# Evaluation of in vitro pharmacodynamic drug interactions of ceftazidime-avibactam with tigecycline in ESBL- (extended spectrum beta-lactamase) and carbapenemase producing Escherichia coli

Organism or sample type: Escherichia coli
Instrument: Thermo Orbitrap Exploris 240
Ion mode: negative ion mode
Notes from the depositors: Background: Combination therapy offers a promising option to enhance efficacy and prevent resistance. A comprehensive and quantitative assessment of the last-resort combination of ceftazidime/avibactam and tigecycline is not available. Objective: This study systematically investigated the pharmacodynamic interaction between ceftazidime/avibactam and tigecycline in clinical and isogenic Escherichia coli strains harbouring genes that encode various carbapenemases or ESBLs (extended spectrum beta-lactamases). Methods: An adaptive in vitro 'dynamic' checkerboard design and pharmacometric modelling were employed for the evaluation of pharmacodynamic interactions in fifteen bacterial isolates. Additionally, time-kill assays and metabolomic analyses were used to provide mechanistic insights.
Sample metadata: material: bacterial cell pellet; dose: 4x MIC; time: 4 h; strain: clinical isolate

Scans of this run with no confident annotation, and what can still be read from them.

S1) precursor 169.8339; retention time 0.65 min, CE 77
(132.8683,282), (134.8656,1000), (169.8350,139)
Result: Likely inorganic or metal-containing ion. A better scan would help confirm this. (p = 0.78)

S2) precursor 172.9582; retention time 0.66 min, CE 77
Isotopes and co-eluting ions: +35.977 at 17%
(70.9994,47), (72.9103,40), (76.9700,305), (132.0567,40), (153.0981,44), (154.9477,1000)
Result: Likely inorganic or metal-containing ion. (p = 0.65)

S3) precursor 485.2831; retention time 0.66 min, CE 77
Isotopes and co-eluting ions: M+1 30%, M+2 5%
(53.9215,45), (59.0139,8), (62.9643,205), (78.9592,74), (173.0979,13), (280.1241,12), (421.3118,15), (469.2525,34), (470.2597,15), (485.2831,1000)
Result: Main product ions: 469.2525 C28H38O4P-, 173.0979 C12H13O-, 78.9592 O3P-. C29H42O4P-; most likely C29H43O4P as [M-H]-. No structure assigned. (p = 0.90).
Possible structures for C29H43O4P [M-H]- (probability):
- 0.34 CC(C)(C)c1cc2c(c(C(C)(C)C)c1)OP(=O)(O)Oc1c(cc(C(C)(C)C)cc1C(C)(C)C)C2
- 0.06 CC(C)(C)c1cc(C(C)(C)C)c2cc1Cc1cc(c(C(C)(C)C)cc1C(C)(C)C)OP(=O)(O)O2
- 0.05 CC(C)(C)c1c2ccc(c1C(C)(C)C)OP(=O)(O)Oc1ccc(c(C(C)(C)C)c1C(C)(C)C)C2
- 0.05 CC(C)(C)c1cc2c(c(C(C)(C)C)c1)OP(O)Oc1c(cc(C(C)(C)C)c(O)c1C(C)(C)C)C2 (in silico)
- 0.50 not listed
